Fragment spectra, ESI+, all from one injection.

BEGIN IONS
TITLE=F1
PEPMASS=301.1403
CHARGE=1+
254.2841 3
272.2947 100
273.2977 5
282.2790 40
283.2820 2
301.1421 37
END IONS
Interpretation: The ion is C16H22NaO4+. Another ion of the same compound would help confirm this. RT = 8.8 min

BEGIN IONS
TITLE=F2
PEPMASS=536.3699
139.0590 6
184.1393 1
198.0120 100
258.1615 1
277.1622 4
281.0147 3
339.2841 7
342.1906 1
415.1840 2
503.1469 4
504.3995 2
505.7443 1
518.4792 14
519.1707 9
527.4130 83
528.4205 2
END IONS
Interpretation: The ion is C27H55NO7P+. A better scan would help confirm this. RT = 8.9 min

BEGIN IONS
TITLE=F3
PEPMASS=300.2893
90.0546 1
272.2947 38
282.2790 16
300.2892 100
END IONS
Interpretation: Likely formula C18H37NO2 ([M+H]+, ion C18H38NO2+). (p = 0.77). RT = 8.4 min.
Fragment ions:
- m/z 272.2947 C17H38NO+
- m/z 282.2790 C18H36NO+
- m/z 300.2892 precursor

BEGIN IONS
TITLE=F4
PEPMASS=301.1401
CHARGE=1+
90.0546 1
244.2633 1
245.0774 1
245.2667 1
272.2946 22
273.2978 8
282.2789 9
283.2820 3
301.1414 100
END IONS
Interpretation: The ion is C16H22NaO4+. Another ion of the same compound would help confirm this. RT = 8.2 min

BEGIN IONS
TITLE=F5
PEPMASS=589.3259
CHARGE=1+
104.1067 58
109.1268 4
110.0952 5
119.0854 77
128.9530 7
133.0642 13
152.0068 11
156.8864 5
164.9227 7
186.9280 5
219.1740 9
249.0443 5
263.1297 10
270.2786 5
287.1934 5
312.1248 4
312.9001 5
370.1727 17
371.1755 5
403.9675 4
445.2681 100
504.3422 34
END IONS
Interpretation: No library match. No confident formula. Fragments with one fitting formula: 119.0854 C9H11+, 104.1067 C5H14NO+. RT = 8.2 min

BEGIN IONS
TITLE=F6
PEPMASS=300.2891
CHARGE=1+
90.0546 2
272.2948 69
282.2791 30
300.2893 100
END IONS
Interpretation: Likely formula C18H37NO2 ([M+H]+, ion C18H38NO2+). (p = 0.77). RT = 8.6 min.
Fragment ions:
- m/z 272.2948 C17H38NO+
- m/z 282.2791 C18H36NO+
- m/z 300.2893 precursor

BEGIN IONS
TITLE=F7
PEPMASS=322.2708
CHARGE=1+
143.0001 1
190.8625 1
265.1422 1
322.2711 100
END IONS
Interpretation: The ion is C18H37NNaO2+. Another ion of the same compound would help confirm this. RT = 8.9 min

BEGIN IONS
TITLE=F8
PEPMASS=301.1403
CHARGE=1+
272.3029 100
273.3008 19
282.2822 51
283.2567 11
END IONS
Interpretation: Ion formula probably C16H22NaO4+. Much of the strong signal is not assigned to this ion. RT = 8.8 min

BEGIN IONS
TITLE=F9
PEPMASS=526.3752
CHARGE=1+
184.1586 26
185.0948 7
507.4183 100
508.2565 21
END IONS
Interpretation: Ion formula probably C26H55NO7P+. What was isolated is the M+2 isotope of that ion. RT = 9.0 min

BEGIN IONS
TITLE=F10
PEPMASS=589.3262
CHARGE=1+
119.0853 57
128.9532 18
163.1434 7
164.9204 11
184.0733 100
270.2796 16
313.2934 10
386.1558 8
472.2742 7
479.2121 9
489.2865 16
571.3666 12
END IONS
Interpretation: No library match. No confident formula. Fragments with one fitting formula: 163.1434 C7H19N2O2+, 119.0853 C9H11+. RT = 8.5 min

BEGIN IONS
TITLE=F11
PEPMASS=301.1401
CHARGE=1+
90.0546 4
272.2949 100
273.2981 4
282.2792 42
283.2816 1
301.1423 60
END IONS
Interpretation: The ion is C16H22NaO4+. Another ion of the same compound would help confirm this. RT = 8.5 min

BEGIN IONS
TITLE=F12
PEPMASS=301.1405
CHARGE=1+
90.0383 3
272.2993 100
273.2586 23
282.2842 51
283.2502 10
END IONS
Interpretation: The ion is C16H22NaO4+. Another ion of the same compound would help confirm this. Much of the strong signal is not assigned to this ion. RT = 8.4 min

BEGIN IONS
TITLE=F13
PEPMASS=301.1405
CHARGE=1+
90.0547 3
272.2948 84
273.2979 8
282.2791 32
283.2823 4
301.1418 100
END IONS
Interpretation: The ion is C16H22NaO4+. Another ion of the same compound would help confirm this. RT = 8.4 min

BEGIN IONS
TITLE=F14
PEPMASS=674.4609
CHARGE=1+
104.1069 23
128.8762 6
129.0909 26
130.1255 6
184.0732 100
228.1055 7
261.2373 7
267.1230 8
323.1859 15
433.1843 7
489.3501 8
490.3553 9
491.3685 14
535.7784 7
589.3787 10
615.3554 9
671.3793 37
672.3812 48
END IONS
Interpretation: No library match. No confident formula. Fragments with one fitting formula: 129.0909 C7H13O2+, 104.1069 C5H14NO+. RT = 8.0 min

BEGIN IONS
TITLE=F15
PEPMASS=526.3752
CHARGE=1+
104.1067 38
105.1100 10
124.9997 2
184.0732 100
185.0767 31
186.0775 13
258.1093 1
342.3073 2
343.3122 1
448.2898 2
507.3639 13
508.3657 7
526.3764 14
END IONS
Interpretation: Ion formula probably C26H55NO7P+. What was isolated is the M+2 isotope of that ion. (p = 0.85). RT = 9.0 min

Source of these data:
Species: Homo sapiens
Preparation in this study: Modified Folch chloroform/methanol extraction of 25 µL plasma; reversed-phase CSH C18 LC with positive ESI on an LTQ Orbitrap Velos; Agilent 6560 IM-QTOF also used.
Method: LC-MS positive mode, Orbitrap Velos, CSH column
Material: plasma
Extract: modified Folch chloroform/methanol
Project: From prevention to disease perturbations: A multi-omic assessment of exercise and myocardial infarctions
